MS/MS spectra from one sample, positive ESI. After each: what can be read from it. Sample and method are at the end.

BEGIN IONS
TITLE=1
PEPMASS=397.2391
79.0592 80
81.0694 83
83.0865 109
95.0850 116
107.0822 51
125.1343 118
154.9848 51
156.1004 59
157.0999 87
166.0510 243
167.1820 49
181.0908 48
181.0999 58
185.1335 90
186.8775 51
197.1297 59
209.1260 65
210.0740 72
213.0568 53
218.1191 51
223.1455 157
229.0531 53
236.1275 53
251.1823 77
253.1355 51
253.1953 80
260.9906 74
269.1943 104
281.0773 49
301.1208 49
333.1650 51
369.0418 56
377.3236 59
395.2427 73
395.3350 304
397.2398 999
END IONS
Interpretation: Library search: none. No formula scored well. Mass differences fit C6H10O4 to 251.1823. By mass alone: 95.0850 C7H11+, 83.0865 C6H11+, 81.0694 C6H9+. tR 640 s.

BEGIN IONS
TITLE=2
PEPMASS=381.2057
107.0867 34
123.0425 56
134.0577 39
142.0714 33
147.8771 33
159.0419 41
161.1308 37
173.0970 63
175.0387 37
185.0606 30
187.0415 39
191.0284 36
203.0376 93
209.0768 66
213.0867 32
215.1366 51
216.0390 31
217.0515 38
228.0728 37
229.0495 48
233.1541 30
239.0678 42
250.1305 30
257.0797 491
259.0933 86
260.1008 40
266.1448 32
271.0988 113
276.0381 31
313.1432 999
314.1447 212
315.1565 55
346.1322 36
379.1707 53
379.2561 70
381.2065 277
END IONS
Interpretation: Ion formula probably C22H30NaO4+. A better scan would help confirm this. tR 641 s.

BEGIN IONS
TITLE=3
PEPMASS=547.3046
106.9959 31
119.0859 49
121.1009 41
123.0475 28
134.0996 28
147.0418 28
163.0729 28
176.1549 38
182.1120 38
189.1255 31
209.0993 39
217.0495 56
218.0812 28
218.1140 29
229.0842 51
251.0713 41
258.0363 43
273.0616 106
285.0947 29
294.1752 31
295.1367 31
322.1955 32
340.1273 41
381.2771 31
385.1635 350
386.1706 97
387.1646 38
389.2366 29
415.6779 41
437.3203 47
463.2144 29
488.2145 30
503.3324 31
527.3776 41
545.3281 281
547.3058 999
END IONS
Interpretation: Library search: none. No formula scored well. By mass alone: 121.1009 C9H13+, 119.0859 C9H11+. tR 642 s.

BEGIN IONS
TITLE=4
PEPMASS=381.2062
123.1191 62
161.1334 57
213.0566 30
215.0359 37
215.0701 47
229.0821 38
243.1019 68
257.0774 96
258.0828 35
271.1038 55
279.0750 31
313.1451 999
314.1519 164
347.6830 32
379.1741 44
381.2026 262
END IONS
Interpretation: Ion formula probably C24H29O4+. (p = 0.60). tR 643 s.
Chance of each structure for C24H28O4 [M+H]+: Ponfolin, C=CC(C)(C)Oc1c2c(c(C(C)(C)C=C)c3oc(=O)ccc13)OC(C)(C)C=C2 (14%) | not listed (86%)

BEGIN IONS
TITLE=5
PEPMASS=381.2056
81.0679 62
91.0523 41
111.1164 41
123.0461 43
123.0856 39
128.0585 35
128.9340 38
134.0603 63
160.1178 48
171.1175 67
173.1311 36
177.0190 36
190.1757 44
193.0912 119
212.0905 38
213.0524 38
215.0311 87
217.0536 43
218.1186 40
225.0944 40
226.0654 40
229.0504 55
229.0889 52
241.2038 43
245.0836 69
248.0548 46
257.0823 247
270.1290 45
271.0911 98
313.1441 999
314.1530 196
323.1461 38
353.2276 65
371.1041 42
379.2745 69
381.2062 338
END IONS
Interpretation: Ion formula probably C22H30NaO4+. A better scan would help confirm this. tR 644 s.

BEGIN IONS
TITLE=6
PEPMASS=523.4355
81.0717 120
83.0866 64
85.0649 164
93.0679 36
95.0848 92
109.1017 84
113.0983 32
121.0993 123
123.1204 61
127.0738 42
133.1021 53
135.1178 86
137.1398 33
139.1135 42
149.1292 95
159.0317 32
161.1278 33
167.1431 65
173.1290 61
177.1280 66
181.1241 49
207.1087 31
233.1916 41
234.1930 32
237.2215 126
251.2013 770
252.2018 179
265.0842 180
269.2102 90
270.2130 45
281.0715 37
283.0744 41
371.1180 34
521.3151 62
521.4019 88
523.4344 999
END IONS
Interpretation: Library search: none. Tentative formulas, best first: C32H59O5+ 0.62. If right, neutral C32H58O5, [M+H]+. By mass alone: 135.1178 C10H15+, 133.1021 C10H13+, 109.1017 C8H13+, 95.0848 C7H11+. tR 645 s.

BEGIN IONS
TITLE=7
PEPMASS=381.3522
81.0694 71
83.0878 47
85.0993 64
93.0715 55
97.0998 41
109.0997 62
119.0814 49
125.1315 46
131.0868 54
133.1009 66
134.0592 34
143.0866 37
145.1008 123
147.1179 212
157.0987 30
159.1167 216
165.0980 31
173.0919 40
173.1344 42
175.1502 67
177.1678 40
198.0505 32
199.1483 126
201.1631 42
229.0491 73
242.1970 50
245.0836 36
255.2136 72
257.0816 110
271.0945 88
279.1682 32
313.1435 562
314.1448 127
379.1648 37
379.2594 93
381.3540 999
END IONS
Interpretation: Ion formula probably C28H45+. A better scan would help confirm this. tR 646 s.

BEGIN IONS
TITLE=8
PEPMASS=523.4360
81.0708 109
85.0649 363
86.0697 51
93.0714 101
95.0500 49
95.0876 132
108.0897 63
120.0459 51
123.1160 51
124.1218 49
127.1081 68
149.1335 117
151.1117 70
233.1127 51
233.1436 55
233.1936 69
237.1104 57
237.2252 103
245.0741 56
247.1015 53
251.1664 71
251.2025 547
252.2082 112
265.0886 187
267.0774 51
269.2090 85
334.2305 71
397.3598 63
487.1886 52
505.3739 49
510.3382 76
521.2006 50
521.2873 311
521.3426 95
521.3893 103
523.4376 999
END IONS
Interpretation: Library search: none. No formula scored well. By mass alone: 123.1160 C9H15+, 95.0500 C6H7O+, 81.0708 C6H9+. tR 647 s.

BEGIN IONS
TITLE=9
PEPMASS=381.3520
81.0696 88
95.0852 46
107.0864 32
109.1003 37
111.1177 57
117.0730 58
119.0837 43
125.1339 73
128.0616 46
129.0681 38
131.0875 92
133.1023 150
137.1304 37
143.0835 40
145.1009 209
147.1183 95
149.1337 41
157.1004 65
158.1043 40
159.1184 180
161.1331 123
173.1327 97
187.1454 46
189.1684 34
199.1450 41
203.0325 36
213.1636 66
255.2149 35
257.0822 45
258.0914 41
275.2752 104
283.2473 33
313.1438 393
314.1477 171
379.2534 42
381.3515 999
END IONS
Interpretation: Ion formula probably C28H45+. A better scan would help confirm this. tR 647 s.

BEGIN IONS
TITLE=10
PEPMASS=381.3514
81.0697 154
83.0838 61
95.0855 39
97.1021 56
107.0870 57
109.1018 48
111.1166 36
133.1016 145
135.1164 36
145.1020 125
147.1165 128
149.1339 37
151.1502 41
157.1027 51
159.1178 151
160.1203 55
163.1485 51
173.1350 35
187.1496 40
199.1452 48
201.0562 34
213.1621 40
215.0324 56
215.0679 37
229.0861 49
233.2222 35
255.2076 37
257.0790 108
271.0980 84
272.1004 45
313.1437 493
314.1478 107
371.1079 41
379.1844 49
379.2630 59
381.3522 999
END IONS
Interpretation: Ion formula probably C28H45+. A better scan would help confirm this. tR 648 s.

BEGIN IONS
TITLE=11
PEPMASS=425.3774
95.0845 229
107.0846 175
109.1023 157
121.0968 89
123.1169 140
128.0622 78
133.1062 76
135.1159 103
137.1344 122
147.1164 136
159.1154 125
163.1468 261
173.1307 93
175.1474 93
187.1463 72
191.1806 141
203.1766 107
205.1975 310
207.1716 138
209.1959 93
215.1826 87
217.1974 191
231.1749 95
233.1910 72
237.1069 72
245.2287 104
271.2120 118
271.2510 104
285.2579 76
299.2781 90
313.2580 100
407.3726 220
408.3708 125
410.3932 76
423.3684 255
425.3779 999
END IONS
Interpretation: Ion formula probably C30H49O+. A better scan would help confirm this. tR 648 s.

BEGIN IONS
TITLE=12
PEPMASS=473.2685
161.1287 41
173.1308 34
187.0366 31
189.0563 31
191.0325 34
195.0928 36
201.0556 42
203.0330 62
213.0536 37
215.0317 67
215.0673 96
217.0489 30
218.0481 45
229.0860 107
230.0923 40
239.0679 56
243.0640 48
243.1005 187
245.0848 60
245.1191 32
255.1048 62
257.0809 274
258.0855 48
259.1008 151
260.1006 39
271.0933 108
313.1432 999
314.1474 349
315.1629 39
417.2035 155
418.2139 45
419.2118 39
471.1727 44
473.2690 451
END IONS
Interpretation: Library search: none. Tentative formulas, best first: C23H41N2O6S+ 0.16. Mass differences fit C4H8 to 417.2035. tR 649 s.

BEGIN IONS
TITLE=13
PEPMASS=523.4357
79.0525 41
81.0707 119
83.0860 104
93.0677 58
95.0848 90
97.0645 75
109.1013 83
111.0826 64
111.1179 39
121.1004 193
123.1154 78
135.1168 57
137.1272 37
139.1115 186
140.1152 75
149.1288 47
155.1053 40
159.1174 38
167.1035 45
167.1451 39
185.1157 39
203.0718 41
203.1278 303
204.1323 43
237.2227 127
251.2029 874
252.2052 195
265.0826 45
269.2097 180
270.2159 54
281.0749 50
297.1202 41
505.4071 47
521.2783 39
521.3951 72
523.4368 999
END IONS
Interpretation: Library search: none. No formula scored well. By mass alone: 135.1168 C10H15+, 121.1004 C9H13+, 109.1013 C8H13+, 95.0848 C7H11+, 83.0860 C6H11+, 81.0707 C6H9+. tR 650 s.

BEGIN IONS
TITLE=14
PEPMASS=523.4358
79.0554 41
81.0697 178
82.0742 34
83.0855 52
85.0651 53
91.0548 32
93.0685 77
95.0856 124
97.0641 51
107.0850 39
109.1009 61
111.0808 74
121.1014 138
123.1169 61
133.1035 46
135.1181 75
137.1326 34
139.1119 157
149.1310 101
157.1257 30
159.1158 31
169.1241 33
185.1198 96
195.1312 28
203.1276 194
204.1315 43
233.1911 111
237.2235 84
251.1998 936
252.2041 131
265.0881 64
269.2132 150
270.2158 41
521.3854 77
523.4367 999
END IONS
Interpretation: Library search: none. No formula scored well. By mass alone: 139.1119 C9H15O+, 123.1169 C9H15+, 121.1014 C9H13+, 111.0808 C7H11O+, 109.1009 C8H13+, 95.0856 C7H11+, 85.0651 C5H9O+, 81.0697 C6H9+. tR 651 s.

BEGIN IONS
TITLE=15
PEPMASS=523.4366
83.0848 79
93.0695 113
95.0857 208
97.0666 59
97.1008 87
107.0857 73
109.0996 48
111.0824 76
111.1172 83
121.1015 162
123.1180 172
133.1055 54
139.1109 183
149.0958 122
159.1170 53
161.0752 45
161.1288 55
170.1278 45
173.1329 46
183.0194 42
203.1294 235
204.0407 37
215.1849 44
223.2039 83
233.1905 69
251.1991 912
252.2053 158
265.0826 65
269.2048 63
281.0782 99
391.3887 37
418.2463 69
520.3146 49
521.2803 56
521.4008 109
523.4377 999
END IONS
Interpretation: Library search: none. No formula scored well. By mass alone: 159.1170 C12H15+, 121.1015 C9H13+, 111.1172 C8H15+, 107.0857 C8H11+, 97.1008 C7H13+, 95.0857 C7H11+, 93.0695 C7H9+, 83.0848 C6H11+. tR 652 s.

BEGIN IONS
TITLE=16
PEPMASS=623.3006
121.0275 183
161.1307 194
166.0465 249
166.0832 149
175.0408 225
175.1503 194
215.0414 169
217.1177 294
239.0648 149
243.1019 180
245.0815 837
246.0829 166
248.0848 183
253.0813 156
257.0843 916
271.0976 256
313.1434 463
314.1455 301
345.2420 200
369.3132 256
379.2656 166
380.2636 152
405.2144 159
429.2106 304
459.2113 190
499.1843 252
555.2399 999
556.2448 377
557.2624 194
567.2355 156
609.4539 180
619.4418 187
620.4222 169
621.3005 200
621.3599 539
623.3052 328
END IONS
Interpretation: Composition C39H43O7+; not identified further. A better scan would help confirm this. tR 653 s.

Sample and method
Organism or sample type: Citrus sinensis
Instrument: maXis 4G
Preparation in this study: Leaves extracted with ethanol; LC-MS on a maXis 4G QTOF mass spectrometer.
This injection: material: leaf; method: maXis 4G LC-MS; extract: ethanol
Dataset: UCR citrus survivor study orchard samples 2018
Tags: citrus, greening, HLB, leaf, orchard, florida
